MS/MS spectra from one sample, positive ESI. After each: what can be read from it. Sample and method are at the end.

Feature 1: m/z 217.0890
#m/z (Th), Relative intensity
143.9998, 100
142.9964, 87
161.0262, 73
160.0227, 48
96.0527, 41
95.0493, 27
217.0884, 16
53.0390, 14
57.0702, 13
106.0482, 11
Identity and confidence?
Probably not a sample metabolite as such: magnesium adduct ion, MgC4H16N3O4Na+. RT = 14.7 min Collision energy 30.

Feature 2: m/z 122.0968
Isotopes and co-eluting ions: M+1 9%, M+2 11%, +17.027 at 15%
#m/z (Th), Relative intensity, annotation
122.0968, 100, C8H12N+ precursor
79.0546, 1, C6H7+ loss of C2H5N
81.0701, 1, C6H9+ loss of C2H3N
Identity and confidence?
The ion is C8H12N+. A better scan would help confirm this. RT = 14.7 min Collision energy 30.

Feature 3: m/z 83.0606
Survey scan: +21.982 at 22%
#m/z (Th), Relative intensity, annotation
83.0606, 100, C4H7N2+ precursor
56.0498, 1, C3H6N+ loss of HCN
69.0452, 1, C3H5N2+ loss of CH2
73.0025, 1, 
What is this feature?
Likely formula C4H6N2 ([M+H]+, ion C4H7N2+). RT = 14.7 min Collision energy 30.
Candidates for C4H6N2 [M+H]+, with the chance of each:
- 33% Fomepizole, Cc1cn[nH]c1
- 9% 1-Methylimidazole, Cn1ccnc1
- 7% 4-methylimidazole, Cc1cnc[nH]1
- 51% something else

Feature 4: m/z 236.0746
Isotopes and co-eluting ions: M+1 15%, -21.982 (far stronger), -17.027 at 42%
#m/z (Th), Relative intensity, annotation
219.0473, 100, C12H11O2S+ loss of NH3
141.0007, 23, C6H5O2S+ loss of C6H9N
215.2165, 7, 
219.0694, 7, 
66.0183, 6, 
208.9185, 6, 
Annotation?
[M+NH4]+ of C12H10O2S; probably Diphenylsulfone, O=S(=O)(c1ccccc1)c1ccccc1 or a near isomer. RT = 14.7 min Collision energy 30.
Candidates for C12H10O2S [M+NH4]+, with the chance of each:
- 39% Diphenylsulfone, O=S(=O)(c1ccccc1)c1ccccc1
- 61% something else

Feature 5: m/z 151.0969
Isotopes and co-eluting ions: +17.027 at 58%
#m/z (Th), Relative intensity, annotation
89.0599, 100, C4H9O2+ loss of C2H6O2
151.0966, 6, C6H15O4+ precursor
93.0700, 4, 
107.0713, 4, C4H11O3+ loss of C2H4O
Which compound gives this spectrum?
Likely formula C6H14O4 ([M+H]+, ion C6H15O4+). RT = 14.7 min Collision energy 30.
Candidates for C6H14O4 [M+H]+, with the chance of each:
- 41% Triethylene glycol, OCCOCCOCCO
- 59% something else

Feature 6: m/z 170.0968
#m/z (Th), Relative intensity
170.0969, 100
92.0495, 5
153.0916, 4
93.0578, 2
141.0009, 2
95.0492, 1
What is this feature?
The ion is C12H12N+. RT = 14.8 min Collision energy 30.

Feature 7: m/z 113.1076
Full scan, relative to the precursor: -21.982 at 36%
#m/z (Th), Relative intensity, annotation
96.0809, 100, C6H10N+ loss of NH3
70.0653, 90, C4H8N+ loss of C2H5N
113.1076, 69, C6H13N2+ precursor
52.9381, 10, 
What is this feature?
Likely formula C6H12N2 ([M+H]+, ion C6H13N2+). RT = 14.8 min Collision energy 30.

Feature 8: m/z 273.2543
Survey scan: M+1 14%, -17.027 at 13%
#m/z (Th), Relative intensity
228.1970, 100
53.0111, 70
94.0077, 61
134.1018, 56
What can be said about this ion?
Ion formula probably C15H33N2O2+. Much of the strong signal is not assigned to this ion. RT = 14.8 min Collision energy 30.

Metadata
Organism or sample type: Homo sapiens
Mass spectrometer: Thermo Q Exactive Plus Orbitrap
Study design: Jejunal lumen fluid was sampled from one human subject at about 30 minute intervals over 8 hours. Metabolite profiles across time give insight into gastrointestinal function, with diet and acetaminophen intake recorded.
Time: time point 6
Method: HILIC, positive mode
Material: jejunum lumen supernatant
Run details: factor: Time point 6
Study: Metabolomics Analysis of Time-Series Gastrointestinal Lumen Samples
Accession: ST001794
